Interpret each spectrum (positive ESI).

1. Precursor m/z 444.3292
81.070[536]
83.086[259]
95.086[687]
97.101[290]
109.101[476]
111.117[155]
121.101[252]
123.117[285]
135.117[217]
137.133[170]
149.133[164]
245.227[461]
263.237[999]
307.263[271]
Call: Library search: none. No formula scored well. By mass alone: 149.133 C11H17+, 137.133 C10H17+, 135.117 C10H15+, 123.117 C9H15+, 111.117 C8H15+, 109.101 C8H13+, 97.101 C7H13+, 95.086 C7H11+, 83.086 C6H11+, 81.070 C6H9+. Observed at 5.7 min.

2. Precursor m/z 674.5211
81.070[256] "C6H9+"
83.086[130] "C6H11+"
93.070[126] "C7H9+"
95.049[157] "C6H7O+"
95.086[185] "C7H11+"
97.065[157] "C6H9O+"
109.101[196] "C8H13+"
229.144[223] "C12H21O4+"
267.160[266] "C15H23O4+"
273.185[264] "C18H25O2+"
291.196[304] "C18H27O3+"
313.274[999] "C19H37O3+"
505.389[230]
621.473[152] "C37H65O7+ (loss of 2 H2O + NH3)"
Call: Best ion formula, uncertain: C37H72NO9+. Observed at 5.7 min.

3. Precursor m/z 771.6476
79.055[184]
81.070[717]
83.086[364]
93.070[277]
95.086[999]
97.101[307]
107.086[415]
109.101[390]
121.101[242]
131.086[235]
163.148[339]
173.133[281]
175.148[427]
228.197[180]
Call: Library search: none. No formula scored well. By mass alone: 173.133 C13H17+, 163.148 C12H19+, 131.086 C10H11+, 109.101 C8H13+, 107.086 C8H11+, 97.101 C7H13+, 95.086 C7H11+, 93.070 C7H9+, 83.086 C6H11+, 81.070 C6H9+, 79.055 C6H7+. Observed at 5.8 min.

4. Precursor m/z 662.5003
79.055[381] "C6H7+"
81.070[626] "C6H9+"
91.054[375] "C7H7+"
93.070[557] "C7H9+"
95.086[595] "C7H11+"
105.070[350] "C8H9+"
107.086[310] "C8H11+"
109.101[368] "C8H13+"
119.086[338] "C9H11+"
121.102[335]
131.086[306] "C10H11+"
133.101[323] "C10H13+"
275.201[517] "C18H27O2+"
335.258[999] "C21H35O3+"
Call: Best ion formula, uncertain: C39H68NO7+. Observed at 5.8 min.

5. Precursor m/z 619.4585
81.070[170] "C6H9+"
95.086[192] "C7H11+"
105.070[97] "C8H9+"
109.101[117] "C8H13+"
159.081[196] "C11H11O+"
161.096[65] "C11H13O+"
189.128[102] "C13H17O+"
233.154[136] "C15H21O2+"
261.185[153] "C17H25O2+"
271.168[334] "C18H23O2+"
289.180[999] "C18H25O3+"
313.274[552] "C19H37O3+"
363.216[192] "C21H31O5+"
601.445[345] "C37H61O6+ (loss of H2O)"
Call: Best ion formula, uncertain: C37H63O7+. Observed at 6.0 min.

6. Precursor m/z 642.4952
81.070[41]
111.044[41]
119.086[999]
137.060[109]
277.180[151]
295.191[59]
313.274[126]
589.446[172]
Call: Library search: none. Tentative formulas, best first: C36H68NO8+ 0.82. Assuming C36H68NO8+: fragments: 589.446 C36H61O6+, 313.274 C19H37O3+, 295.191 C17H27O4+, 277.180 C17H25O3+, 137.060 C8H9O2+, 119.086 C9H11+, 111.044 C6H7O2+, 81.070 C6H9+. Observed at 6.0 min.

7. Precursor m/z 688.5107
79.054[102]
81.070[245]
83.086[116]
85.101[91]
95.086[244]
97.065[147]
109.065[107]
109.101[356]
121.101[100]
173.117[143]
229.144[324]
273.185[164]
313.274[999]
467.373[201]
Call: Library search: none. No formula scored well. By mass alone: 109.101 C8H13+, 97.065 C6H9O+, 95.086 C7H11+, 85.101 C6H13+, 83.086 C6H11+, 81.070 C6H9+, 79.054 C6H7+. Observed at 5.9 min.

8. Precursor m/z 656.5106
79.055[227] "C6H7+"
81.070[439] "C6H9+"
83.086[183] "C6H11+"
91.054[180] "C7H7+"
93.070[204] "C7H9+"
95.086[346] "C7H11+"
105.070[191] "C8H9+"
107.086[179] "C8H11+"
109.101[241] "C8H13+"
119.086[223] "C9H11+"
147.117[207] "C11H15+"
267.159[252] "C15H23O4+"
275.200[322] "C18H27O2+"
313.274[999] "C19H37O3+"
Call: Best ion formula, uncertain: C37H70NO8+. Observed at 6.1 min.
Structure candidates for C37H66O8 [M+NH4]+, most likely first: 0.08 CCCCCCCCCCCCCCCC(=O)OCC(O)COC(=O)CC=CCC1C(O)CC(O)C1C=CC(O)CCCCC; 0.05 Bullatalicin, CCCCCCCCCCC(O)C1CCC(C(O)CCC(O)C2CCC(CCCCCCCC(O)CC3=CC(C)OC3=O)O2)O1; 0.87 not listed

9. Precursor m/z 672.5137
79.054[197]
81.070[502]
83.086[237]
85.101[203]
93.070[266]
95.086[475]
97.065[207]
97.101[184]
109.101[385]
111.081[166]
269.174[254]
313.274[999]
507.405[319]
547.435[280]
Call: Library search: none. No formula scored well. By mass alone: 111.081 C7H11O+, 109.101 C8H13+, 97.101 C7H13+, 97.065 C6H9O+, 95.086 C7H11+, 93.070 C7H9+, 85.101 C6H13+, 83.086 C6H11+, 81.070 C6H9+, 79.054 C6H7+. Observed at 6.1 min.

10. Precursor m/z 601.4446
81.070[77] "C6H9+"
95.086[94] "C7H11+"
109.101[62] "C8H13+"
135.080[55] "C9H11O+"
137.096[58] "C9H13O+"
159.081[50] "C11H11O+"
163.075[120] "C10H11O2+"
271.169[158] "C18H23O2+"
289.180[999] "C18H25O3+"
601.442[165] "C37H61O6+ precursor"
Call: Best ion formula, uncertain: C37H61O6+. This ion alone may not settle the call. Observed at 6.0 min.

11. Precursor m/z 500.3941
81.070[314] "C6H9+"
83.086[129] "C6H11+"
95.086[425] "C7H11+"
97.101[134] "C7H13+"
107.086[65] "C8H11+"
109.101[318] "C8H13+"
111.117[85] "C8H15+"
121.101[141]
123.117[199] "C9H15+"
135.117[145] "C10H15+"
137.132[98] "C10H17+"
301.289[228]
319.300[999] "C22H39O+"
363.327[157] "C24H43O2+"
Call: C28H54NO6+; most likely C28H50O6 as [M+NH4]+. No structure assigned. Observed at 5.9 min.

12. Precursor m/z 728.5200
79.055[77] "C6H7+"
81.070[297] "C6H9+"
83.086[52] "C6H11+"
93.070[105] "C7H9+"
95.086[272] "C7H11+"
107.086[72] "C8H11+"
109.101[135] "C8H13+"
121.101[71]
123.117[70] "C9H15+"
133.101[56] "C10H13+"
135.117[55] "C10H15+"
169.026[73] "C4H10O5P+"
263.237[65] "C18H31O+"
599.504[999] "C39H67O4+"
Call: Likely CCCCCC=CCC=CCCCCCCCC(=O)OCC(COP(=O)(O)OC)OC(=O)CCCCCCCC=CCC=CCCCCC or a close isomer (C40H71O8P, [M+NH4]+). Class: Glycerophospholipids. Observed at 5.7 min.
Structure candidates for C40H71O8P [M+NH4]+, most likely first: 0.74 CCCCCC=CCC=CCCCCCCCC(=O)OCC(COP(=O)(O)OC)OC(=O)CCCCCCCC=CCC=CCCCCC; 0.03 CCC=CCC=CCC=CCCCCCCCCCC(=O)OC(COC(=O)CCCCCCCC=CCCCCCC)COP(=O)(O)OC; 0.23 not listed

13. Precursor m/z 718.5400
81.070[183] "C6H9+"
83.086[96] "C6H11+"
85.101[49] "C6H13+"
93.070[51] "C7H9+"
95.086[294] "C7H11+"
109.101[59] "C8H13+"
113.000[53] "CH6O4P+"
169.026[92] "C4H10O5P+"
219.174[58] "C15H23O+"
289.818[61]
313.273[78] "C19H37O3+"
400.364[50]
575.504[999] "C37H67O4+"
589.517[90] "C38H69O4+"
Call: Tentatively 1-palmitoyl-2-linoleoyl-glycero-3-phosphoethanol, CCCCCC=CCC=CCCCCCCCC(=O)OC(COC(=O)CCCCCCCCCCCCCCC)COP(=O)(O)OCC or a related isomer (C39H73O8P, [M+NH4]+). Class: Glycerophospholipids. Observed at 5.8 min.
Structure candidates for C39H73O8P [M+NH4]+, most likely first: 0.64 1-palmitoyl-2-linoleoyl-glycero-3-phosphoethanol, CCCCCC=CCC=CCCCCCCCC(=O)OC(COC(=O)CCCCCCCCCCCCCCC)COP(=O)(O)OCC; 0.10 CCCCCC=CCC=CCCCCCCCC(=O)OCC(COP(=O)(O)OCC)OC(=O)CCCCCCCCCCCCCCC; 0.03 CCCCCCCC=CCCCCCCCC(=O)OCC(COP(=O)(O)OCC)OC(=O)CCCCCCCC=CCCCCCCC; 0.23 not listed

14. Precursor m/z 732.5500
81.070[293] "C6H9+"
93.070[120] "C7H9+"
95.086[346] "C7H11+"
97.101[77] "C7H13+"
107.049[276] "C7H7O+"
109.101[159] "C8H13+"
169.026[187] "C4H10O5P+"
313.274[212] "C19H37O3+"
357.242[123]
367.228[163] "C24H31O3+"
385.237[492]
575.504[999] "C37H67O4+"
603.534[389] "C39H71O4+"
697.504[211]
Call: C40H79NO8P+; most likely C40H75O8P as [M+NH4]+. No structure assigned. Class: Glycerophospholipids. Observed at 6.1 min.
Structure candidates for C40H75O8P [M+NH4]+, most likely first: 0.30 CCCCCC=CCC=CCCCCCCCC(=O)OC(COC(=O)CCCCCCCCCCCCCCC)COP(=O)(O)OCCC; 0.15 CCCCCC=CCC=CCCCCCCCCCC(=O)OC(COC(=O)CCCCCCCCCCCCCCC)COP(=O)(O)OC; 0.12 CCCCCCCCC=CCCCCCCCC(=O)OCC(COP(=O)(O)OC)OC(=O)CCCCCCCC=CCCCCCCCC; 0.43 not listed

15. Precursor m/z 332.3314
91.054[407] "C7H7+"
240.269[266] "C16H34N+ (loss of C7H8)"
332.331[999] "C23H42N+ precursor"
Call: [M]+ of C23H42N: Benzyl-dimethyl-tetradecylammonium, CCCCCCCCCCCCCC[N+](C)(C)Cc1ccccc1, or an isomer much like it. Class: Benzene and substituted derivatives. Observed at 5.7 min.
Structure candidates for C23H42N [M]+, most likely first: 0.97 Benzyl-dimethyl-tetradecylammonium, CCCCCCCCCCCCCC[N+](C)(C)Cc1ccccc1; 0.03 not listed

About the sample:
Sample origin: Cucumis melo
Instrument: Q Exactive
Preparation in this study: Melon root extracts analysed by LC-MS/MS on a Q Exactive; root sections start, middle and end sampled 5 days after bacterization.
Time: 5 days
Material: root, middle section
Study: bacterized roots
Repository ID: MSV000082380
